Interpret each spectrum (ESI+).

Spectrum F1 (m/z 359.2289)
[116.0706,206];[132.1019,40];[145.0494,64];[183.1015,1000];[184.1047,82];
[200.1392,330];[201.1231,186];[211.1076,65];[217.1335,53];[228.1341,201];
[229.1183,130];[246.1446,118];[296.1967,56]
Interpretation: Tentative composition C16H31N4O5+. Confidence 0.84. Eluted at 2.5 min.
Peaks: 296.1967 C15H26N3O3+ loss of CH5NO2 | 246.1446 C10H20N3O4+ | 229.1183 C10H17N2O4+ | 228.1341 C10H18N3O3+ | 217.1335 C13H17N2O+ | 211.1076 C10H15N2O3+ | 201.1231 C9H17N2O3+ | 200.1392 C9H18N3O2+ | 183.1015 C10H15O3+ | 145.0494 C6H9O4+ | 132.1019 C6H14NO2+ | 116.0706 C5H10NO2+
Chance of each structure for C16H30N4O5 [M+H]+: Leu-Asn-Ile, CCC(C)C(NC(=O)C(CC(N)=O)NC(=O)C(N)CC(C)C)C(=O)O, p=14% | Ile-Asn-Leu, CCC(C)C(N)C(=O)NC(CC(N)=O)C(=O)NC(CC(C)C)C(=O)O, p=12% | Leu-Asn-Leu, CC(C)CC(N)C(=O)NC(CC(N)=O)C(=O)NC(CC(C)C)C(=O)O, p=7% | Asn-Leu-Leu, CC(C)CC(NC(=O)C(CC(C)C)NC(=O)C(N)CC(N)=O)C(=O)O, p=7% | Ile-Asn-Ile, CCC(C)C(N)C(=O)NC(CC(N)=O)C(=O)NC(C(=O)O)C(C)CC, p=6% | not listed, p=54%

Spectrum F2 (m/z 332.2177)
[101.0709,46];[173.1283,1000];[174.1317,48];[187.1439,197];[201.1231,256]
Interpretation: Likely formula C15H29N3O5 ([M+H]+, ion C15H30N3O5+). Confidence 0.95. Eluted at 1.8 min.
Peaks: 201.1231 C9H17N2O3+ | 187.1439 C9H19N2O2+ | 173.1283 C8H17N2O2+ | 101.0709 C4H9N2O+
Chance of each structure for C15H29N3O5 [M+H]+: Thr-Val-Leu, CC(C)CC(NC(=O)C(NC(=O)C(N)C(C)O)C(C)C)C(=O)O, p=21% | Thr-Val-Ile, CCC(C)C(NC(=O)C(NC(=O)C(N)C(C)O)C(C)C)C(=O)O, p=9% | not listed, p=70%

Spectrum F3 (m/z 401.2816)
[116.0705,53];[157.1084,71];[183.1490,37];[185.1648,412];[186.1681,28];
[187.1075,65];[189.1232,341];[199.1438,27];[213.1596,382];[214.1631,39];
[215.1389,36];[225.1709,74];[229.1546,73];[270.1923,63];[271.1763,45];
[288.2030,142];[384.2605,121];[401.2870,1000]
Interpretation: Fragments with one fitting formula: 157.1084 C6H13N4O+, 116.0705 C5H10NO2+. Eluted at 1.9 min.

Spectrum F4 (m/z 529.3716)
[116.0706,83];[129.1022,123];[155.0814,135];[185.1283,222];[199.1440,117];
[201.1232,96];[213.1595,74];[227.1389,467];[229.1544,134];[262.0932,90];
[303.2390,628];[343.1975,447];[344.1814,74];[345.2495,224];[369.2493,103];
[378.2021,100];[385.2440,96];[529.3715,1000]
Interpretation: Likely formula C25H48N6O6 ([M+H]+, ion C25H49N6O6+). Confidence 0.79. Eluted at 2.0 min.
Peaks: 529.3715 C25H49N6O6+ (precursor) | 385.2440 C18H33N4O5+ | 369.2493 C18H33N4O4+ | 345.2495 C16H33N4O4+ | 344.1814 C15H26N3O6+ | 343.1975 C15H27N4O5+ | 303.2390 C14H31N4O3+ | 262.0932 C11H12N5O3+ | 229.1544 C11H21N2O3+ | 227.1389 C11H19N2O3+ | 213.1595 C11H21N2O2+ | 201.1232 C9H17N2O3+ | 199.1440 C10H19N2O2+ | 185.1283 C9H17N2O2+ | 155.0814 C7H11N2O2+ | 129.1022 C6H13N2O+ | 116.0706 C5H10NO2+

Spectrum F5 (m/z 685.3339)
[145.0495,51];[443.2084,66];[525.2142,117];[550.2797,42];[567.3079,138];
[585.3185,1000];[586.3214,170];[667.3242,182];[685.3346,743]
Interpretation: Mass differences fit H2O to 667.3242. Fragments with one fitting formula: 145.0495 C6H9O4+. Tentative formulas, best first: C37H53N2O6S2+ (90% of fragment height). Eluted at 2.2 min.

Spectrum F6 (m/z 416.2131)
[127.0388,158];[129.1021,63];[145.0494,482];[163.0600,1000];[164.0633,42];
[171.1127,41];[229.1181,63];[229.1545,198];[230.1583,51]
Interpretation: Fragments with one fitting formula: 163.0600 C6H11O5+, 145.0494 C6H9O4+, 129.1021 C6H13N2O+, 127.0388 C6H7O3+. Eluted at 1.7 min.

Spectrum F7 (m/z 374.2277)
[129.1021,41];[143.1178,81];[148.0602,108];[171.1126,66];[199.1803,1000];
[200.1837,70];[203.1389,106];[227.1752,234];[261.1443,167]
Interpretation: [M+H]+ of C17H31N3O6; a weak lead is Leu-Ile-Glu, CCC(C)C(NC(=O)C(N)CC(C)C)C(=O)NC(CCC(=O)O)C(=O)O or something close to it. Confidence 0.52. Eluted at 1.5 min.
Peaks: 261.1443 C11H21N2O5+ | 227.1752 C12H23N2O2+ | 203.1389 C9H19N2O3+ | 199.1803 C11H23N2O+ | 171.1126 C8H15N2O2+ | 148.0602 C5H10NO4+ | 143.1178 C7H15N2O+ | 129.1021 C6H13N2O+
Chance of each structure for C17H31N3O6 [M+H]+: Leu-Leu-Glu, CC(C)CC(N)C(=O)NC(CC(C)C)C(=O)NC(CCC(=O)O)C(=O)O, p=15% | Ile-Ile-Glu, CCC(C)C(N)C(=O)NC(C(=O)NC(CCC(=O)O)C(=O)O)C(C)CC, p=6% | Ile-Leu-Glu, CCC(C)C(N)C(=O)NC(CC(C)C)C(=O)NC(CCC(=O)O)C(=O)O, p=4% | Leu-Ile-Glu, CCC(C)C(NC(=O)C(N)CC(C)C)C(=O)NC(CCC(=O)O)C(=O)O, p=3% | not listed, p=72%

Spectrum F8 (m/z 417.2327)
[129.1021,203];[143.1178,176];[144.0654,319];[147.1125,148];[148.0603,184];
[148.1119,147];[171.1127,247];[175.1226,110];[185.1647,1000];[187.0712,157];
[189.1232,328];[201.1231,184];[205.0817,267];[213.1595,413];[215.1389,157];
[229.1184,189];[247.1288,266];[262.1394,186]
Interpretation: Fragments with one fitting formula: 171.1127 C8H15N2O2+, 148.1119 C10H14N+, 147.1125 C6H15N2O2+, 144.0654 C6H10NO3+, 143.1178 C7H15N2O+, 129.1021 C6H13N2O+. Eluted at 0.7 min.

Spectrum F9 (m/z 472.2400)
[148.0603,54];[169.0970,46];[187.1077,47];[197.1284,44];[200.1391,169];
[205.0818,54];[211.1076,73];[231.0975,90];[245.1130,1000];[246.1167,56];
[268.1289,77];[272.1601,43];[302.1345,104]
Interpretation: Tentative composition C20H34N5O8+. Confidence 0.83. Eluted at 1.5 min.
Peaks: 302.1345 C12H20N3O6+ | 272.1601 C12H22N3O4+ | 268.1289 C12H18N3O4+ | 245.1130 C10H17N2O5+ | 231.0975 C9H15N2O5+ | 211.1076 C10H15N2O3+ | 205.0818 C7H13N2O5+ | 200.1391 C9H18N3O2+ | 197.1284 C10H17N2O2+ | 187.1077 C8H15N2O3+ | 169.0970 C8H13N2O2+ | 148.0603 C5H10NO4+

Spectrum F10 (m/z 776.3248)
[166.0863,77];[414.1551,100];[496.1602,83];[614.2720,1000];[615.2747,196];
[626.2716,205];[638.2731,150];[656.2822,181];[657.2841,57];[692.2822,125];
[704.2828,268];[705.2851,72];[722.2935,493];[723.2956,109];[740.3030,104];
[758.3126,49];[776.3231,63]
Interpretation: Mass differences fit 2 H2O to 740.3030, 3 H2O to 722.2935, C6H10O5 to 614.2720. Eluted at 1.5 min.

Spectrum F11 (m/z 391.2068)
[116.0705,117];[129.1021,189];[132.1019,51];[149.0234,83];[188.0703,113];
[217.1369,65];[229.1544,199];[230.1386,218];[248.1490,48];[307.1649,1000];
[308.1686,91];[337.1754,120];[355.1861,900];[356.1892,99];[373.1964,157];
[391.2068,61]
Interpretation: Tentative composition C17H31N2O8+. Confidence 0.76. Eluted at 1.1 min.
Peaks: 391.2068 C17H31N2O8+ (precursor) | 373.1964 C17H29N2O7+ loss of H2O | 355.1861 C17H27N2O6+ loss of 2 H2O | 337.1754 C17H25N2O5+ loss of 3 H2O | 307.1649 C16H23N2O4+ loss of CH8O4 | 248.1490 C11H22NO5+ | 230.1386 C11H20NO4+ | 229.1544 C11H21N2O3+ | 188.0703 C11H10NO2+ | 149.0234 C8H5O3+ | 132.1019 C6H14NO2+ | 129.1021 C6H13N2O+ | 116.0705 C5H10NO2+

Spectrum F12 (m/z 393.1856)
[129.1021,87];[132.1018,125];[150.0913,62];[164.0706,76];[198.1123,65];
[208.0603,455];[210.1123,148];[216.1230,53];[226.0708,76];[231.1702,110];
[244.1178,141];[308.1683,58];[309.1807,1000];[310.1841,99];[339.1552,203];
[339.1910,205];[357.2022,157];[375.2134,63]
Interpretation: Mass differences fit 3 H2O to 339.1552. Fragments with one fitting formula: 150.0913 C9H12NO+, 132.1018 C6H14NO2+, 129.1021 C6H13N2O+. Eluted at 1.3 min.

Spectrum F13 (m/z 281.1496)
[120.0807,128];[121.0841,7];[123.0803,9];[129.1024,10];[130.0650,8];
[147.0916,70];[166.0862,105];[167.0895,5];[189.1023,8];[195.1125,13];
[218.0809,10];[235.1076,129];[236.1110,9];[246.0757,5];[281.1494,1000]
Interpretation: Tentative composition C14H21N2O4+. Confidence 0.69. Eluted at 1.4 min.
Peaks: 281.1494 C14H21N2O4+ (precursor) | 235.1076 C12H15N2O3+ loss of C2H6O | 218.0809 C12H12NO3+ loss of C2H9NO | 195.1125 C10H15N2O2+ loss of C4H6O2 | 189.1023 C11H13N2O+ loss of C3H8O3 | 166.0862 C9H12NO2+ | 147.0916 C9H11N2+ | 130.0650 C9H8N+ | 129.1024 C6H13N2O+ | 123.0803 C8H11O+ | 120.0807 C8H10N+

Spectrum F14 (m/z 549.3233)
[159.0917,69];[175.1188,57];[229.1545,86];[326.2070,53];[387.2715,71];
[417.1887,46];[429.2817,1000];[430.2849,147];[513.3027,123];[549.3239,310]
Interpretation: Mass differences fit 2 H2O to 513.3027. Fragments with one fitting formula: 159.0917 C10H11N2+. Eluted at 1.9 min.

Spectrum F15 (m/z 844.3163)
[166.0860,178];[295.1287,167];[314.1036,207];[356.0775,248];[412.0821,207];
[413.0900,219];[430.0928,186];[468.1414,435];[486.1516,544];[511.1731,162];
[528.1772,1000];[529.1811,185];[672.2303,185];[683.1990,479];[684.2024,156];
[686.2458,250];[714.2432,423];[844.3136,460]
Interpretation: Tentative composition C34H50N7O18+. Another ion of the same compound would help confirm this. Confidence 0.52. Eluted at 1.6 min.
Peaks: 844.3136 C34H50N7O18+ (precursor) | 686.2458 C23H40N7O17+ | 683.1990 C23H35N6O18+ | 314.1036 C18H12N5O+ | 166.0860 C9H12NO2+

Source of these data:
Acquired on: Q Exactive
Study design: Culture extracts of about 100 Streptomyces strains grown on ISP-2 agar medium were profiled by untargeted LC-MS/MS to expand public MS/MS data on actinomycete natural products. The design is a survey of many strains, with no treatment comparison.
Run details: run type: pooled QC; method: C18 reversed phase, positive mode DDA, Q Exactive
Data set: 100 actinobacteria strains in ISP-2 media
